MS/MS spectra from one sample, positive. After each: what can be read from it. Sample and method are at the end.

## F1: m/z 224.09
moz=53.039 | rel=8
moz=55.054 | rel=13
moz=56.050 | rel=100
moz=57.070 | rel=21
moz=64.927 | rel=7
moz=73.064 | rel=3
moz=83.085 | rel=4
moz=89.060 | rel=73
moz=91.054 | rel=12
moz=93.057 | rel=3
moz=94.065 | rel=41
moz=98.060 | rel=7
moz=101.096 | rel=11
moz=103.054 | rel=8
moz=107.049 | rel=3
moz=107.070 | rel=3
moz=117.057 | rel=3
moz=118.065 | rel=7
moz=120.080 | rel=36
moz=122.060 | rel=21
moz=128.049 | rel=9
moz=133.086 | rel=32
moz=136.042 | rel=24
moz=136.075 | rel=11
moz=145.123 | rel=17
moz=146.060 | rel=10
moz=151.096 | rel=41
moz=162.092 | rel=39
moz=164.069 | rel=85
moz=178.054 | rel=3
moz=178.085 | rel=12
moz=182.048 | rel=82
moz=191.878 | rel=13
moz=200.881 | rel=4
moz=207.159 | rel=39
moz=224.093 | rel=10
By mass alone: 136.075 C8H10NO+, 133.086 C6H13O3+, 118.065 C8H8N+, 101.096 C6H13O+, 98.060 C5H8NO+, 94.065 C6H8N+, 91.054 C7H7+, 89.060 C4H9O2+, 57.070 C4H9+, 56.050 C3H6N+, 55.054 C4H7+, 53.039 C4H5+. Formula: undetermined. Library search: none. Observed at 7.4 min.

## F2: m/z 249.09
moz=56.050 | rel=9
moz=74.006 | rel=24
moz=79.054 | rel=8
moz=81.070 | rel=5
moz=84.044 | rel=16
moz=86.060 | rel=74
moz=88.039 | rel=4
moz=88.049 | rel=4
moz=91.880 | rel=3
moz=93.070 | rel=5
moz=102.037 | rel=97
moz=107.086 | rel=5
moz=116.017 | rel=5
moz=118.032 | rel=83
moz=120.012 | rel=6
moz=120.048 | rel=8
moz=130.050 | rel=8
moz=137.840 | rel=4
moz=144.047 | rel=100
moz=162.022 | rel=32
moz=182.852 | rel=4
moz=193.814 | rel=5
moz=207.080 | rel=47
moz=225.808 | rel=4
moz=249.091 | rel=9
By mass alone: 130.050 C5H8NO3+, 107.086 C8H11+, 86.060 C4H8NO+, 84.044 C4H6NO+, 79.054 C6H7+, 56.050 C3H6N+. Formula: undetermined. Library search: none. Observed at 7.4 min.

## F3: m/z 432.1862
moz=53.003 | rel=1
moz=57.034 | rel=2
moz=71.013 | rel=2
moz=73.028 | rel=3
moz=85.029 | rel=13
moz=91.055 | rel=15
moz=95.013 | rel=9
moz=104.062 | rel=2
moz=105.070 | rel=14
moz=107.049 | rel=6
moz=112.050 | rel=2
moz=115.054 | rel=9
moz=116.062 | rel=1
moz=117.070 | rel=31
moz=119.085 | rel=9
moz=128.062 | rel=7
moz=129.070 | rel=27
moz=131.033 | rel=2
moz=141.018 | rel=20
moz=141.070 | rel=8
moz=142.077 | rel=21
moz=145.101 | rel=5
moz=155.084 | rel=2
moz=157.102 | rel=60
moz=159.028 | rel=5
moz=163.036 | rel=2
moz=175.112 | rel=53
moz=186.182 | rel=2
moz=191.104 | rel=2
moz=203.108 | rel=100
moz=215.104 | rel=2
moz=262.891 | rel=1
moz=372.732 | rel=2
By mass alone: 141.070 C11H9+, 129.070 C10H9+, 119.085 C9H11+, 117.070 C9H9+, 115.054 C9H7+, 107.049 C7H7O+, 105.070 C8H9+, 95.013 C5H3O2+, 91.055 C7H7+, 85.029 C4H5O2+. Formula: undetermined. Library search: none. Observed at 7.5 min.

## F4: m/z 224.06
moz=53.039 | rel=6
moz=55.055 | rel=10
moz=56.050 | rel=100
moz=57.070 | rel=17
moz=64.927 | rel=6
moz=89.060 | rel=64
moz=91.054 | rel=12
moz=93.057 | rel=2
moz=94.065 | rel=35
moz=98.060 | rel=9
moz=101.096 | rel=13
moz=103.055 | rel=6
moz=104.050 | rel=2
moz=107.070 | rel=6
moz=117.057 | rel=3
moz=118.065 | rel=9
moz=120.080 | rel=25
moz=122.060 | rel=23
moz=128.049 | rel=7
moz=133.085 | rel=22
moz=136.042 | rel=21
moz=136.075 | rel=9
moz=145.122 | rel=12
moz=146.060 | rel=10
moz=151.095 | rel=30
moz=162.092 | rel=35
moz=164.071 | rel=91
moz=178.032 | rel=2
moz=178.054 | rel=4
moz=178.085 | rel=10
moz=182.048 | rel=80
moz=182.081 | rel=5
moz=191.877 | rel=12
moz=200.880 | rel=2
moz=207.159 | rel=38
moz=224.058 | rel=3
By mass alone: 136.075 C8H10NO+, 128.049 C9H6N+, 122.060 C7H8NO+, 118.065 C8H8N+, 107.070 C4H11O3+, 103.055 C8H7+, 101.096 C6H13O+, 98.060 C5H8NO+, 94.065 C6H8N+, 91.054 C7H7+, 89.060 C4H9O2+, 57.070 C4H9+, 56.050 C3H6N+, 55.055 C4H7+, 53.039 C4H5+. Formula: undetermined. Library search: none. Observed at 7.5 min.

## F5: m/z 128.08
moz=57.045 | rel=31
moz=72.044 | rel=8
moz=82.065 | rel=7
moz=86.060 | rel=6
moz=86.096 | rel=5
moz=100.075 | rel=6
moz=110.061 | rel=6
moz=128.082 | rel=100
By mass alone: 100.075 C5H10NO+, 86.060 C4H8NO+, 82.065 C5H8N+, 72.044 C3H6NO+, 57.045 C2H5N2+. Formula: undetermined. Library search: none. Observed at 7.5 min.

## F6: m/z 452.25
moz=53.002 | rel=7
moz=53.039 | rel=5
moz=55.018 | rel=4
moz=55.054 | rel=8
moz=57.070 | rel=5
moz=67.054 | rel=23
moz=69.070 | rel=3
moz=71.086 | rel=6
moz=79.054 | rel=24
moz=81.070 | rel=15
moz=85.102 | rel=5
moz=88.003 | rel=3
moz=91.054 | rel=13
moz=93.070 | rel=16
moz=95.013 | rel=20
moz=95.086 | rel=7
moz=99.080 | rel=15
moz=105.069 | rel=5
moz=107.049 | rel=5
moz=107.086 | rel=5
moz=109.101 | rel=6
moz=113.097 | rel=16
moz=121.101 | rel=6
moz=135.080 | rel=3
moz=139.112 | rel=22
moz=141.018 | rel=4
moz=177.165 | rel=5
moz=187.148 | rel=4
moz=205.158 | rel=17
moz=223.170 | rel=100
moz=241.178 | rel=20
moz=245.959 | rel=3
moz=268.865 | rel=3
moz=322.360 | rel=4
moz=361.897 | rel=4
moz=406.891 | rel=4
By mass alone: 121.101 C9H13+, 109.101 C8H13+, 107.049 C7H7O+, 99.080 C6H11O+, 95.086 C7H11+, 95.013 C5H3O2+, 93.070 C7H9+, 91.054 C7H7+, 85.102 C6H13+, 81.070 C6H9+, 79.054 C6H7+, 71.086 C5H11+, 67.054 C5H7+, 57.070 C4H9+, 55.054 C4H7+, 53.039 C4H5+. Formula: undetermined. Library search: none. Observed at 7.7 min.

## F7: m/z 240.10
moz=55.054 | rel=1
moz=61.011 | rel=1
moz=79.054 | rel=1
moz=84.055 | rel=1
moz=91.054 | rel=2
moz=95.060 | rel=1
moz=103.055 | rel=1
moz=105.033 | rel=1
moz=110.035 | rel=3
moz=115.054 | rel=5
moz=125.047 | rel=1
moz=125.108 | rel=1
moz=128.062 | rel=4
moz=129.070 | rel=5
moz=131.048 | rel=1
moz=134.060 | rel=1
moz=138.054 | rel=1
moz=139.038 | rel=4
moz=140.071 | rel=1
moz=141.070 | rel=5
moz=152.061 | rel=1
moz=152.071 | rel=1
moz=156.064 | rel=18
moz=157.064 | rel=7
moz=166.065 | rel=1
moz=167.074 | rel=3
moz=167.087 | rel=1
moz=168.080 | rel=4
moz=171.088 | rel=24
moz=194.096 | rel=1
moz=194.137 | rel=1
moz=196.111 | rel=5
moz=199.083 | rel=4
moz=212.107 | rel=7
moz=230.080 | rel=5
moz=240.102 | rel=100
By mass alone: 157.064 C11H9O+, 141.070 C11H9+, 129.070 C10H9+, 125.108 C7H13N2+, 115.054 C9H7+, 103.055 C8H7+, 91.054 C7H7+, 84.055 C3H6N3+. Formula: undetermined. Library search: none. Observed at 7.7 min.

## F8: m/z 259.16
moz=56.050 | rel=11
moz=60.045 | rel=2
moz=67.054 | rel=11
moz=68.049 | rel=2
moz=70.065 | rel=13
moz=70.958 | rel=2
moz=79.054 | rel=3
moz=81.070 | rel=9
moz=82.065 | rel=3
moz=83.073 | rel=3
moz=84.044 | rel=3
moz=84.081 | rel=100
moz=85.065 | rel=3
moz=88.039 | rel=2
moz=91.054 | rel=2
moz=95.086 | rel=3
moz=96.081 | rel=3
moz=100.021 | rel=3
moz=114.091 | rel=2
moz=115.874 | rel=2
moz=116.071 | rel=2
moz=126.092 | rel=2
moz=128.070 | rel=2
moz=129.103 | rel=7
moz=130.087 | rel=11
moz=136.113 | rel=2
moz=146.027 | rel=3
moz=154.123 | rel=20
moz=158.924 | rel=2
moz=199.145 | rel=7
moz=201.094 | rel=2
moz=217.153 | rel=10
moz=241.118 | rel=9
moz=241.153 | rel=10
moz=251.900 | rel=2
By mass alone: 154.123 C9H16NO+, 84.081 C5H10N+, 70.065 C4H8N+, 56.050 C3H6N+. Formula: undetermined. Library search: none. Observed at 7.8 min.

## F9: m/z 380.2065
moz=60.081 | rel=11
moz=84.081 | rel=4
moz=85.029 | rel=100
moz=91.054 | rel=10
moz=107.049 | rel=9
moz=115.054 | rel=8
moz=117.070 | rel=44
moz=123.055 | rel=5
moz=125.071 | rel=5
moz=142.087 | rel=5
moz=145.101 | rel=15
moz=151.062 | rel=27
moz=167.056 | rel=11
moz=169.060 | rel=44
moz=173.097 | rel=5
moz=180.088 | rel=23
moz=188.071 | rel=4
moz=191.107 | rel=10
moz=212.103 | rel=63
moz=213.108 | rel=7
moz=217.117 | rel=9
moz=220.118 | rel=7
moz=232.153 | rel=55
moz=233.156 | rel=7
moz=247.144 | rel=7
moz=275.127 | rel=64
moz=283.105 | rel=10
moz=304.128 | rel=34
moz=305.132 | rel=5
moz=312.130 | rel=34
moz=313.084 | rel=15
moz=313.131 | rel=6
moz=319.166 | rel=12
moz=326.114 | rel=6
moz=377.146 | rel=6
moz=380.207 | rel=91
By mass alone: 142.087 C7H12NO2+, 123.055 C6H7N2O+, 117.070 C9H9+, 115.054 C9H7+, 107.049 C7H7O+, 91.054 C7H7+, 85.029 C4H5O2+, 60.081 C3H10N+. Formula: undetermined. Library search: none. Observed at 7.9 min.

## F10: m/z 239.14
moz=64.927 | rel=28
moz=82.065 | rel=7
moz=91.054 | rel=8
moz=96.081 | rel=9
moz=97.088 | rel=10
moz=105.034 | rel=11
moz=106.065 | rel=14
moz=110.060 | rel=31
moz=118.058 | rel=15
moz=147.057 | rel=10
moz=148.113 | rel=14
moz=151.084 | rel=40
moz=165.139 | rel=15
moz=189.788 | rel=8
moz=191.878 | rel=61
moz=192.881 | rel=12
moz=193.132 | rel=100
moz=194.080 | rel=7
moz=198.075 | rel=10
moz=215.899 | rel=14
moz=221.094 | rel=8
By mass alone: 148.113 C10H14N+, 110.060 C6H8NO+, 106.065 C7H8N+, 96.081 C6H10N+, 91.054 C7H7+, 82.065 C5H8N+. Formula: undetermined. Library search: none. Observed at 8.0 min.

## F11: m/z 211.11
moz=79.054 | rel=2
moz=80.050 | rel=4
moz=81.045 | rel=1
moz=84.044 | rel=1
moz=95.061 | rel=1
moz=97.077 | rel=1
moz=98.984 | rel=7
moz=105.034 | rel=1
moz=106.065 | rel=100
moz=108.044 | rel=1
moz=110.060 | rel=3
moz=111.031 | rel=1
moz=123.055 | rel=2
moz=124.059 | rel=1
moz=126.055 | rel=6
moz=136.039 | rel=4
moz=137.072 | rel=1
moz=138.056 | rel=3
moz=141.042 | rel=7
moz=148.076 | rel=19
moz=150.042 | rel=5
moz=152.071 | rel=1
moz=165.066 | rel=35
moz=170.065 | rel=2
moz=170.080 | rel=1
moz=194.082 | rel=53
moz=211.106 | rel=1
By mass alone: 126.055 C6H8NO2+. Formula: undetermined. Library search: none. Observed at 8.0 min.

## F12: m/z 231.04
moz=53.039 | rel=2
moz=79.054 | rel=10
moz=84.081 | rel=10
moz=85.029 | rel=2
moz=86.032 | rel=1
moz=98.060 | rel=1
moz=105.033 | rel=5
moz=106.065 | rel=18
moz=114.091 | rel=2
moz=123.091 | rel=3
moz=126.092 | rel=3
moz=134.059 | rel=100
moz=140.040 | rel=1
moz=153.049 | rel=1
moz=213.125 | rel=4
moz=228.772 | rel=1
By mass alone: 79.054 C6H7+. Formula: undetermined. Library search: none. Observed at 8.0 min.

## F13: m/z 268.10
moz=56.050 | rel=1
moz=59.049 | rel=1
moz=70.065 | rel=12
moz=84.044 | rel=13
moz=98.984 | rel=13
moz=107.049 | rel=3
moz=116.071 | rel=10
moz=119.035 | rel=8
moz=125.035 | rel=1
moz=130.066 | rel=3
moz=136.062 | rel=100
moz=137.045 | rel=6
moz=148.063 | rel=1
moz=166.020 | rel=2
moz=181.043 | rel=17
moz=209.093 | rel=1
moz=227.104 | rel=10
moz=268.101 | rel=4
By mass alone: 116.071 C5H10NO2+, 84.044 C4H6NO+, 70.065 C4H8N+. Formula: undetermined. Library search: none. Observed at 8.0 min.

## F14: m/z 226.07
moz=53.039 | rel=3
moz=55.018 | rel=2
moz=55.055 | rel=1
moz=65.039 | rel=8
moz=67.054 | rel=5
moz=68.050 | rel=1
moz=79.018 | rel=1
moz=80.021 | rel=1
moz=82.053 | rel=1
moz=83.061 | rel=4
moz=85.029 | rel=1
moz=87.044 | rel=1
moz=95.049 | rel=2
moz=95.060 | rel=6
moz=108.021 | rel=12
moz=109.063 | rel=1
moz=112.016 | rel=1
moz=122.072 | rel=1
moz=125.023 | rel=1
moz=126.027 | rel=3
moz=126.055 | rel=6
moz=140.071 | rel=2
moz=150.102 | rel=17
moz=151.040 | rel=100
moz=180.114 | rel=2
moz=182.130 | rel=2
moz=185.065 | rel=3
By mass alone: 126.055 C6H8NO2+, 95.060 C5H7N2+, 65.039 C5H5+. Formula: undetermined. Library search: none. Observed at 8.1 min.

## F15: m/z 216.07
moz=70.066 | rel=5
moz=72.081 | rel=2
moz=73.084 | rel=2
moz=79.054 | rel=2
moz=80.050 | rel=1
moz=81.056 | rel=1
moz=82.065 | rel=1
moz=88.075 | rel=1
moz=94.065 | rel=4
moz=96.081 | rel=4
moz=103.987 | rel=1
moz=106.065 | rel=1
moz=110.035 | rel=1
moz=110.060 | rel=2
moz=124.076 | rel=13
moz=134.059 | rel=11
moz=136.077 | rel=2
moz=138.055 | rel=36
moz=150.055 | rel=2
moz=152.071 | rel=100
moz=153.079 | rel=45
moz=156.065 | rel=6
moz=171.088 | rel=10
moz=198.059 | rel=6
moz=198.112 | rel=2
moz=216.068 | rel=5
By mass alone: 152.071 C8H10NO2+, 138.055 C7H8NO2+, 124.076 C7H10NO+, 70.066 C4H8N+. Formula: undetermined. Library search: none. Observed at 8.1 min.

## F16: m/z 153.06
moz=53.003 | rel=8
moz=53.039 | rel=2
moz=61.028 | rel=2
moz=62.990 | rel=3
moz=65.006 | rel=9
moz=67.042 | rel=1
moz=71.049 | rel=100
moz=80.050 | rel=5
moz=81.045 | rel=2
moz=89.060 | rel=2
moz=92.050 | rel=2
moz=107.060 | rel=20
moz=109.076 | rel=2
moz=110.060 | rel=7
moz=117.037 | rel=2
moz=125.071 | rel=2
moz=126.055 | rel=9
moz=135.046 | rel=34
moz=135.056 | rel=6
Formula: undetermined. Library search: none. Observed at 8.3 min.

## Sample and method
Species: Homo sapiens
MS platform: Q Exactive
Material: urine
Method: pHILIC, Q Exactive, positive mode MS/MS
Extract: chloroform/methanol/water (1:3:1)
Smoking: NonSmoker
Clinical group: resistant hypertension patients
Project: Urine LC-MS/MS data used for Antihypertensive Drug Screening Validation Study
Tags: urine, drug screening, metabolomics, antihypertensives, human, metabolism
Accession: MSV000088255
